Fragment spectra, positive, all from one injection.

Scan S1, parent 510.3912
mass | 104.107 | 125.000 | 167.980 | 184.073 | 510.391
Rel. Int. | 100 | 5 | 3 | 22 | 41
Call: Probably LPC O-18:0, C26H56NO6P, as [M+H]+. Observed at 10.2 min.

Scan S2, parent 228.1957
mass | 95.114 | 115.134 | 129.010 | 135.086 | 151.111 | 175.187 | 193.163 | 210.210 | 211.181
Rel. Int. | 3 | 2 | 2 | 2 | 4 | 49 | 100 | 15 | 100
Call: Composition C13H26NO2+; not identified further. A better scan would help confirm this. Some main peaks are unassigned, so the spectrum may be mixed. Observed at 10.1 min.

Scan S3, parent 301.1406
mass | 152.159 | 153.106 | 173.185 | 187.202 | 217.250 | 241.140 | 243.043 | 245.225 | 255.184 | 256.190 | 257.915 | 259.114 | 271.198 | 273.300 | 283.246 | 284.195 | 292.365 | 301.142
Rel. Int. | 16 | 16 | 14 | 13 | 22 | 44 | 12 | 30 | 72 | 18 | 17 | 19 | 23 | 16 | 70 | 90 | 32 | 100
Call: Composition C16H22NaO4+; not identified further. Another ion of the same compound would help confirm this. Some main peaks are unassigned, so the spectrum may be mixed. Observed at 10.1 min.

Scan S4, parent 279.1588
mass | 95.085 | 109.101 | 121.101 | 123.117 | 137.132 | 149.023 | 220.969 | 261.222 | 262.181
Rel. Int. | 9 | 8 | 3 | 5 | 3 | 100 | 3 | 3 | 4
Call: Tentatively Dibutyl phthalate, CCCCOC(=O)c1ccccc1C(=O)OCCCC or a related isomer (C16H22O4, [M+H]+). Likely class: Benzene and substituted derivatives. Observed at 10.2 min.
Ranked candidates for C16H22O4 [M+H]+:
Dibutyl phthalate, CCCCOC(=O)c1ccccc1C(=O)OCCCC: 0.51
Diisobutyl phthalate, CC(C)COC(=O)c1ccccc1C(=O)OCC(C)C: 0.07
MEHP, CCCCC(CC)COC(=O)c1ccccc1C(=O)O: 0.05
something else: 0.37

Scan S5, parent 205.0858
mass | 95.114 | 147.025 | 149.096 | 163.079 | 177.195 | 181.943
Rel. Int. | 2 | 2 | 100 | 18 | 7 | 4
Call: Best ion formula, uncertain: C12H13O3+. Observed at 9.8 min.
Ranked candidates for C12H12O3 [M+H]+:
4-ethyl-7-methoxycoumarin, CCc1cc(=O)oc2cc(OC)ccc12: 0.31
C=C1CC(=O)C2C1CC1C(=O)CC(=O)C12: 0.04
something else: 0.65

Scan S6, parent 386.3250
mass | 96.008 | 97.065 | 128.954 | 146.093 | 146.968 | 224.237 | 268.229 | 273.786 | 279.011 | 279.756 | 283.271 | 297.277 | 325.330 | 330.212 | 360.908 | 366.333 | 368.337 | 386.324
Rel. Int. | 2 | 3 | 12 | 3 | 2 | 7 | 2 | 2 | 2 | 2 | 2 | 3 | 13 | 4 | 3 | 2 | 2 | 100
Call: Best ion formula, uncertain: C22H44NO4+. A better scan would help confirm this. Observed at 10.0 min.

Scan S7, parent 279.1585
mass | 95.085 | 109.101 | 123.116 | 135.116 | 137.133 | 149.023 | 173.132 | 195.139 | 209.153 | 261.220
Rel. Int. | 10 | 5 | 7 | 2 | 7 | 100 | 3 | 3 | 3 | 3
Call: Likely formula C16H22O4 ([M+H]+, ion C16H23O4+). Likely class: Benzene and substituted derivatives. Observed at 10.0 min.
Ranked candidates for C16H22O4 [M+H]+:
Dibutyl phthalate, CCCCOC(=O)c1ccccc1C(=O)OCCCC: 0.30
Diisobutyl phthalate, CC(C)COC(=O)c1ccccc1C(=O)OCC(C)C: 0.10
MEHP, CCCCC(CC)COC(=O)c1ccccc1C(=O)O: 0.04
something else: 0.56

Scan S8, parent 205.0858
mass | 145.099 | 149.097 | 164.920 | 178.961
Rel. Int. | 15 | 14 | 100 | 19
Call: Best ion formula, uncertain: C12H13O3+. A better scan would help confirm this. Observed at 9.8 min.

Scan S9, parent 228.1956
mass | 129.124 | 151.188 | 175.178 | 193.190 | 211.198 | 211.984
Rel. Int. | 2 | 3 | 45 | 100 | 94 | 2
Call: Best ion formula, uncertain: C13H26NO2+. A better scan would help confirm this. Some main peaks are unassigned, so the spectrum may be mixed. Observed at 10.4 min.

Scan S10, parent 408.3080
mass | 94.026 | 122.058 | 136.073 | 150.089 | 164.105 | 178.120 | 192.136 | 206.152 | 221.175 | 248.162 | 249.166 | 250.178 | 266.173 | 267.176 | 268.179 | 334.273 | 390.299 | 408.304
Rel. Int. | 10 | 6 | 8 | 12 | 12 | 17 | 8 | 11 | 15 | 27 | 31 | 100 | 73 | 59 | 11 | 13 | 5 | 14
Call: Best ion formula, uncertain: C22H43NNaO4+. Another ion of the same compound would help confirm this. Observed at 9.9 min.

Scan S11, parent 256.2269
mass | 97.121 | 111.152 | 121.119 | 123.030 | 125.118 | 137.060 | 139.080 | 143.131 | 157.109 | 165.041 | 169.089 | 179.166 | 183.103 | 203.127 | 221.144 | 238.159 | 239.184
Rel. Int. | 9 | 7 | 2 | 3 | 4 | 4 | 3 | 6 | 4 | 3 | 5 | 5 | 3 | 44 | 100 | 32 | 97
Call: Best ion formula, uncertain: C15H30NO2+. Some main peaks are unassigned, so the spectrum may be mixed. Observed at 10.3 min.

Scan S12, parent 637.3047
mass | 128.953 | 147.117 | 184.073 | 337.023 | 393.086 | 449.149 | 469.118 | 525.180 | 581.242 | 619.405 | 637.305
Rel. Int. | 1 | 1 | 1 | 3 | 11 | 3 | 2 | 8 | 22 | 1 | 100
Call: Neutral losses: C4H8 to 581.242. By mass alone: 147.117 C11H15+. Tentative formulas, best first: C29H49O15+ 0.89. The first would be C29H48O15 as [M+H]+. Observed at 9.8 min.

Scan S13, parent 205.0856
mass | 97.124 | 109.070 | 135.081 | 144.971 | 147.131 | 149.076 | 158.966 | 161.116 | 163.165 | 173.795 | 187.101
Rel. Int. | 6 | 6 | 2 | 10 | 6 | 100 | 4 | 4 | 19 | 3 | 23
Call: Best ion formula, uncertain: C12H13O3+. A better scan would help confirm this. Some main peaks are unassigned, so the spectrum may be mixed. Observed at 10.0 min.

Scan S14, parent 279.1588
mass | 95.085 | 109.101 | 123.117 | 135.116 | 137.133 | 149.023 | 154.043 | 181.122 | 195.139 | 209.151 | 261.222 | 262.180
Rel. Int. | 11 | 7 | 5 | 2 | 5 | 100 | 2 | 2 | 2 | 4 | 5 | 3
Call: Tentatively Dibutyl phthalate, CCCCOC(=O)c1ccccc1C(=O)OCCCC or a related isomer (C16H22O4, [M+H]+). Likely class: Benzene and substituted derivatives. Observed at 9.8 min.
Ranked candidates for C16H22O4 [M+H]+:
Dibutyl phthalate, CCCCOC(=O)c1ccccc1C(=O)OCCCC: 0.50
Diisobutyl phthalate, CC(C)COC(=O)c1ccccc1C(=O)OCC(C)C: 0.07
MEHP, CCCCC(CC)COC(=O)c1ccccc1C(=O)O: 0.05
something else: 0.38

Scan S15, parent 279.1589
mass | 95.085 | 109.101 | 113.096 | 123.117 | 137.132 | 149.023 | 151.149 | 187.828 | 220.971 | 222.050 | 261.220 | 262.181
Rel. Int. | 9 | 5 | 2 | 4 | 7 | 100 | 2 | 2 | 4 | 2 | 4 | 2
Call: Tentatively Dibutyl phthalate, CCCCOC(=O)c1ccccc1C(=O)OCCCC or a related isomer (C16H22O4, [M+H]+). Likely class: Benzene and substituted derivatives. Observed at 10.3 min.
Ranked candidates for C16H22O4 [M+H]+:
Dibutyl phthalate, CCCCOC(=O)c1ccccc1C(=O)OCCCC: 0.51
Diisobutyl phthalate, CC(C)COC(=O)c1ccccc1C(=O)OCC(C)C: 0.07
MEHP, CCCCC(CC)COC(=O)c1ccccc1C(=O)O: 0.05
something else: 0.37

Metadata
Sample origin: Homo sapiens
Mass spectrometer: LTQ Velos ETD
Method: LC-MS/MS lipidomics, positive mode
Clinical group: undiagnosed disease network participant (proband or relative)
Material: blood plasma
Dataset: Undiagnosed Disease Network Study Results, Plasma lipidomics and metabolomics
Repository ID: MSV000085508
